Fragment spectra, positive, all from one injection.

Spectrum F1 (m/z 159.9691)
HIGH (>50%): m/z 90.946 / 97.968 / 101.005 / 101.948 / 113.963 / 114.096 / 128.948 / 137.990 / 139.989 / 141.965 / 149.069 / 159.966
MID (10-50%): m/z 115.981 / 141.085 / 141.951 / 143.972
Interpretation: Likely inorganic or metal-containing ion. This scan alone may not settle the call. Confidence 0.72. RT = 52 s

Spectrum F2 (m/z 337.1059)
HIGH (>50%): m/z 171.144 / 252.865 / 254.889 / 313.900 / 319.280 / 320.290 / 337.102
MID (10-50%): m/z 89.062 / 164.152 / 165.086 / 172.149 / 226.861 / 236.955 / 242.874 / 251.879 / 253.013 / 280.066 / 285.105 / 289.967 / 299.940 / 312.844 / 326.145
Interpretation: Ion formula probably C18H18NaO5+. Another ion of the same compound would help confirm this. Much of the strong signal is not assigned to this ion. RT = 67 s

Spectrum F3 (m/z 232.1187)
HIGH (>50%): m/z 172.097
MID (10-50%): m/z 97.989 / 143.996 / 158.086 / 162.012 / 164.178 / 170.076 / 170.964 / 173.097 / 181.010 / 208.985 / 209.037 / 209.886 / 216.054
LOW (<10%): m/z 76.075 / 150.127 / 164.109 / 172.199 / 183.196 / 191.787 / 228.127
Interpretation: Ion formula probably C10H18NO5+. Much of the strong signal is not assigned to this ion. RT = 75 s

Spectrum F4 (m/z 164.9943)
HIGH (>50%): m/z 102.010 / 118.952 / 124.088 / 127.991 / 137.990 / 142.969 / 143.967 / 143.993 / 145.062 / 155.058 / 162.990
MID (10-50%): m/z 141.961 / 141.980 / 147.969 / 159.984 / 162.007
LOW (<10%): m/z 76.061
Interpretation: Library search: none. No formula scored well. Precursor loses NH3 to 147.969, C2H6O to 118.952. RT = 81 s

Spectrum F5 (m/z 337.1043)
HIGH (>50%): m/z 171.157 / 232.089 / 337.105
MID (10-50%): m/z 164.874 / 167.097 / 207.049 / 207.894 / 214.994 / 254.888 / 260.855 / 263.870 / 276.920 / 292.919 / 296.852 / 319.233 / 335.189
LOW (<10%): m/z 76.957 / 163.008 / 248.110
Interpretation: Ion formula probably C18H18NaO5+. Another ion of the same compound would help confirm this. Much of the strong signal is not assigned to this ion. RT = 89 s

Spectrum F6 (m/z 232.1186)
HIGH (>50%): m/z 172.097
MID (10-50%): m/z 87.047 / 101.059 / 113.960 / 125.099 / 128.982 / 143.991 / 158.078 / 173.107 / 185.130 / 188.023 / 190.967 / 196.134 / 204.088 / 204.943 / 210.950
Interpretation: Ion formula probably C10H18NO5+. Much of the strong signal is not assigned to this ion. RT = 97 s

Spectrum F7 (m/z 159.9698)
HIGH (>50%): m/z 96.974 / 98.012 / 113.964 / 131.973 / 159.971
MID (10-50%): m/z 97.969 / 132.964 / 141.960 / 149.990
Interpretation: Ion formula probably C4H2NO4S+. This scan alone may not settle the call. RT = 103 s

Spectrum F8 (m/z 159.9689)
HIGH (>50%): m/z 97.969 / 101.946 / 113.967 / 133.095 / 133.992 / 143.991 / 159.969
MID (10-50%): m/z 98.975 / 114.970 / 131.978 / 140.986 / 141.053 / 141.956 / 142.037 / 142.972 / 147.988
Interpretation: Ion formula probably C4H2NO4S+. This spectrum alone may not be enough to confirm it. Much of the strong signal is not assigned to this ion. RT = 121 s

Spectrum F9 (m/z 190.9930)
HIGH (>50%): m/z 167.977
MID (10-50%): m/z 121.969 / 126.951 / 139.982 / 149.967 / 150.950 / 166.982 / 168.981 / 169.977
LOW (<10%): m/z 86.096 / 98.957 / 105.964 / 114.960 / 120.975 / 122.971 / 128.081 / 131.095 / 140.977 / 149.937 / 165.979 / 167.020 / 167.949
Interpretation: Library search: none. No formula scored well. RT = 123 s

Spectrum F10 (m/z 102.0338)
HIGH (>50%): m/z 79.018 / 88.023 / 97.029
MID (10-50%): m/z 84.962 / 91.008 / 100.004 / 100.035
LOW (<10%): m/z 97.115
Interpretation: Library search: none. No formula scored well. RT = 143 s

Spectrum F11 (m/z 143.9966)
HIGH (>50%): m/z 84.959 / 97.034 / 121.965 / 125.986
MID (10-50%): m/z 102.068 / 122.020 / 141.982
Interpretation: Likely inorganic or metal-containing ion. This scan alone may not settle the call. Confidence 0.63. RT = 148 s

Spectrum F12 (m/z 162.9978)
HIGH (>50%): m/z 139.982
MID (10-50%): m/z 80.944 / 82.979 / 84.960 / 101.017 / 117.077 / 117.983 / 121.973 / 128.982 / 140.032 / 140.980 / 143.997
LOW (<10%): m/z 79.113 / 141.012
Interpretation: Likely inorganic or metal-containing ion. This scan alone may not settle the call. Confidence 0.70. RT = 156 s

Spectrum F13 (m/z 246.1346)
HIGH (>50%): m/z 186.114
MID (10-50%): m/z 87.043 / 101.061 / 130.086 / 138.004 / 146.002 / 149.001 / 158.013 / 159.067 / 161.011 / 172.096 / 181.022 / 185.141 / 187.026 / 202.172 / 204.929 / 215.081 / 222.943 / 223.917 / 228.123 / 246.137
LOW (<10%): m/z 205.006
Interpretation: Likely formula C11H19NO5 ([M+H]+, ion C11H20NO5+). RT = 179 s

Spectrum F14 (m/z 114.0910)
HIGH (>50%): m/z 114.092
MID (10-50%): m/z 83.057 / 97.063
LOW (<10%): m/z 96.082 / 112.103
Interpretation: Likely formula C6H11NO ([M+H]+, ion C6H12NO+). RT = 189 s

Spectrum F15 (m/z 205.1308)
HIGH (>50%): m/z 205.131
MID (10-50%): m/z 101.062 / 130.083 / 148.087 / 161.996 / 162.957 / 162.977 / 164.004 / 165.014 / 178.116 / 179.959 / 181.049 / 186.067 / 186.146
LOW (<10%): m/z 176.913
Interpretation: Ion formula probably C10H18N2NaO+. Another ion of the same compound would help confirm this. Much of the strong signal is not assigned to this ion. RT = 208 s

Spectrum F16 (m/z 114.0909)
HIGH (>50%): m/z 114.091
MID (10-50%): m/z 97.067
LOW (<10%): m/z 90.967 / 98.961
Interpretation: Composition C6H12NO+; not identified further. This scan alone may not settle the call. RT = 210 s

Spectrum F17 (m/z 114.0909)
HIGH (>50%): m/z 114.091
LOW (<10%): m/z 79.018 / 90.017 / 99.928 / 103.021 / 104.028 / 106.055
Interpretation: Ion formula probably C6H12NO+. This scan alone may not settle the call. RT = 213 s

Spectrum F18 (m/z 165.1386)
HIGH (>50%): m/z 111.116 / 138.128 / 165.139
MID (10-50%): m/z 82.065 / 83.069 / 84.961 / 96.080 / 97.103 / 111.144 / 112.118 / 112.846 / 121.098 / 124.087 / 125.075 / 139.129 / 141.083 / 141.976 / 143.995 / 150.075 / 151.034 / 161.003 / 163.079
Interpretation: Ion formula probably C10H17N2+. RT = 264 s

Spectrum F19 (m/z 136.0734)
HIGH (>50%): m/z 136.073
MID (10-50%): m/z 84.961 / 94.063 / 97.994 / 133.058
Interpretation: Composition C6H11NNaO+; not identified further. This scan alone may not settle the call. RT = 265 s

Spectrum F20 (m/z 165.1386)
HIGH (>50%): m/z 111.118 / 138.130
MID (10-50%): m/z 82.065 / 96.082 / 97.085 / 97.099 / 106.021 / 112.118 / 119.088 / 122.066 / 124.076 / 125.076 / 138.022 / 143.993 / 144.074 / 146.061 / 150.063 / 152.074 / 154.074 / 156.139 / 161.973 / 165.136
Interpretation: Ion formula probably C10H17N2+. Much of the strong signal is not assigned to this ion. RT = 267 s

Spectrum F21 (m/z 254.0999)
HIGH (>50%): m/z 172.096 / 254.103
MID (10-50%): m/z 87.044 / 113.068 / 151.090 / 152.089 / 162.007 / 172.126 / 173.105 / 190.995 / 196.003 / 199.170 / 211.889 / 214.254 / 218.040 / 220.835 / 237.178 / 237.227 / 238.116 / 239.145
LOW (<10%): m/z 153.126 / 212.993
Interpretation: Ion formula probably C10H17NNaO5+. Much of the strong signal is not assigned to this ion. RT = 339 s

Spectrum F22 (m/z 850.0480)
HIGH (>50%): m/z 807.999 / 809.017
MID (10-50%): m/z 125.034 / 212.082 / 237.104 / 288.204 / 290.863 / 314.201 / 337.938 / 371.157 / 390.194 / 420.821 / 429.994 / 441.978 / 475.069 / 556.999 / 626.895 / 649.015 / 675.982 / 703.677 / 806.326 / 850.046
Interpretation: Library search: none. No formula scored well. Precursor loses C3H6 to 807.999. RT = 347 s

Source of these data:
Sample origin: Pan troglodytes
Acquired on: maXis
Preparation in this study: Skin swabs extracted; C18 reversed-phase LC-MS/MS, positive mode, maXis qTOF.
Material: skin swab
Method: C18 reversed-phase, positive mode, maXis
Study: Skin of the Hadza - C18-LC-MS/MS Positive Polarity
